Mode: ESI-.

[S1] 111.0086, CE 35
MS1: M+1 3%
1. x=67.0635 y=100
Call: Ion formula probably C5H3O3-. May be an in-source fragment. Some main peaks are unassigned, so the spectrum may be mixed. Retention time: 9.8 min.

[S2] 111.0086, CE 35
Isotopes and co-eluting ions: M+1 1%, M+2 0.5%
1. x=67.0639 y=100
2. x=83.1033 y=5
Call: The ion is C5H3O3-. This scan alone may not settle the call. Some main peaks are unassigned, so the spectrum may be mixed. Retention time: 9.2 min.

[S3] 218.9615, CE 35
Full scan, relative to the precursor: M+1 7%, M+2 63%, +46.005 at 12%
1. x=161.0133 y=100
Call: Ion formula probably C8H5Cl2O3-. This scan alone may not settle the call. Some main peaks are unassigned, so the spectrum may be mixed. Retention time: 9.3 min.

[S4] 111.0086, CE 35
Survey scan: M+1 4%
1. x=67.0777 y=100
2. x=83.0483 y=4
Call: Ion formula probably C5H3O3-. May be an in-source fragment. Some main peaks are unassigned, so the spectrum may be mixed. Retention time: 9.8 min.

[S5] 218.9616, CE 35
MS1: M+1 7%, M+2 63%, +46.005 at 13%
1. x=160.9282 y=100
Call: The ion is C8H5Cl2O3-. This scan alone may not settle the call. Some main peaks are unassigned, so the spectrum may be mixed. Retention time: 9.4 min.

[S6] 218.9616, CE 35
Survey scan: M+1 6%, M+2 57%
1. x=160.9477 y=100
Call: Ion formula probably C8H5Cl2O3-. This scan alone may not settle the call. Some main peaks are unassigned, so the spectrum may be mixed. Retention time: 9.5 min.

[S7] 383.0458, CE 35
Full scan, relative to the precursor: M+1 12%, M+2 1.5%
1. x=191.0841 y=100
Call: Ion formula probably C12H15O14-. Another ion of the same compound would help confirm this. Some main peaks are unassigned, so the spectrum may be mixed. Retention time: 9.7 min.

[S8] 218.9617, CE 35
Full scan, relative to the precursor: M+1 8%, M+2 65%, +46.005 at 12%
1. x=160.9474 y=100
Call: Ion formula probably C8H5Cl2O3-. This scan alone may not settle the call. Some main peaks are unassigned, so the spectrum may be mixed. Retention time: 9.3 min.

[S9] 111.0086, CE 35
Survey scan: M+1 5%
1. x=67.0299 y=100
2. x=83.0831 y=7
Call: Ion formula probably C5H3O3-. Some main peaks are unassigned, so the spectrum may be mixed. Retention time: 9.9 min.

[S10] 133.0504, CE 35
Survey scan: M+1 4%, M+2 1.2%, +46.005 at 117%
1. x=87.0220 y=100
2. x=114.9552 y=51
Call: The ion is C5H9O4-. This scan alone may not settle the call. Some main peaks are unassigned, so the spectrum may be mixed. Retention time: 9.7 min.

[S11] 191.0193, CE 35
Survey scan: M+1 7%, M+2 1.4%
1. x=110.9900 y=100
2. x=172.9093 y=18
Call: Ion formula probably C6H7O7-. This scan alone may not settle the call. Some main peaks are unassigned, so the spectrum may be mixed. Retention time: 9.7 min.

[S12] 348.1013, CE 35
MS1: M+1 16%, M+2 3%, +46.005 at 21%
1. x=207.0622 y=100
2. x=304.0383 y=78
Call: Ion formula probably C16H18N3O4S-. This scan alone may not settle the call. Some main peaks are unassigned, so the spectrum may be mixed. Retention time: 9.9 min.

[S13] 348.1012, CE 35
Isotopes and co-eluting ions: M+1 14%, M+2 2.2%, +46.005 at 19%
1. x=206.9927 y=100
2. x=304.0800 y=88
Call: Tentatively Ampicillin, CC1(C)SC2C(NC(=O)C(N)c3ccccc3)C(=O)N2C1C(=O)O or a related isomer (C16H19N3O4S, [M-H]-). This scan alone may not settle the call. Retention time: 9.9 min.
Possible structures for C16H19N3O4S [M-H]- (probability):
- Ampicillin, CC1(C)SC2C(NC(=O)C(N)c3ccccc3)C(=O)N2C1C(=O)O: 0.56
- CC1(C)SC2CN(NC(=O)Cc3ccccc3)C(=O)N2C1C(=O)O: 0.03
- CC1(C(=O)O)CSC2C(NC(=O)C(N)c3ccccc3)C(=O)N2C1: 0.03
- other: 0.38

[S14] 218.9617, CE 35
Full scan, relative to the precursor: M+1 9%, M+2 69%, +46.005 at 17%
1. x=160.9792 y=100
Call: Ion formula probably C8H5Cl2O3-. This scan alone may not settle the call. Some main peaks are unassigned, so the spectrum may be mixed. Retention time: 9.2 min.

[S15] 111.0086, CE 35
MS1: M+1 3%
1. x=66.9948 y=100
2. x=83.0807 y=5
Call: The ion is C5H3O3-. This scan alone may not settle the call. Some main peaks are unassigned, so the spectrum may be mixed. Retention time: 9.2 min.

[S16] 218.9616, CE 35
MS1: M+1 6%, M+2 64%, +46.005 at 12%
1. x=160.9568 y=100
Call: The ion is C8H5Cl2O3-. Retention time: 9.9 min.
Annotated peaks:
- 160.9568 C6H3Cl2O- (C2H2O2 lost)

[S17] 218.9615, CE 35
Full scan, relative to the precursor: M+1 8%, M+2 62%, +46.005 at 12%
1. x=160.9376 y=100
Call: The ion is C8H5Cl2O3-. This scan alone may not settle the call. Some main peaks are unassigned, so the spectrum may be mixed. Retention time: 9.3 min.

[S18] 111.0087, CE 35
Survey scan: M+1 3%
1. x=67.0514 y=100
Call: Ion formula probably C5H3O3-. May be an in-source fragment. Some main peaks are unassigned, so the spectrum may be mixed. Retention time: 9.7 min.

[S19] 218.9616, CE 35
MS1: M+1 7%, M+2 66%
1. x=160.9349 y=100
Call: Ion formula probably C8H5Cl2O3-. Some main peaks are unassigned, so the spectrum may be mixed. Retention time: 9.9 min.

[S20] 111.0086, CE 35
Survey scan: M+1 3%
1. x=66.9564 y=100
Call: The ion is C5H3O3-. This scan alone may not settle the call. Some main peaks are unassigned, so the spectrum may be mixed. Retention time: 9.1 min.

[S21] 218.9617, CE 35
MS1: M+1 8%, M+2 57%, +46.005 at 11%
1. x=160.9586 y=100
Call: The ion is C8H5Cl2O3-. Some main peaks are unassigned, so the spectrum may be mixed. Retention time: 9.9 min.

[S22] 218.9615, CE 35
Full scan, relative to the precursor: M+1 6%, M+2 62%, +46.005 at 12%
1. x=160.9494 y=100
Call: Ion formula probably C8H5Cl2O3-. This scan alone may not settle the call. Some main peaks are unassigned, so the spectrum may be mixed. Retention time: 9.5 min.

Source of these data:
Listed for the study as a whole: Jatropha curcas, blank sample
MS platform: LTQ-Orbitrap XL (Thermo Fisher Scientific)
Sample: dev stage: stage 2; organism: Jatropha curcas; isolate: KDRI2022_SE15_JC0002; tissue: fruit
Study: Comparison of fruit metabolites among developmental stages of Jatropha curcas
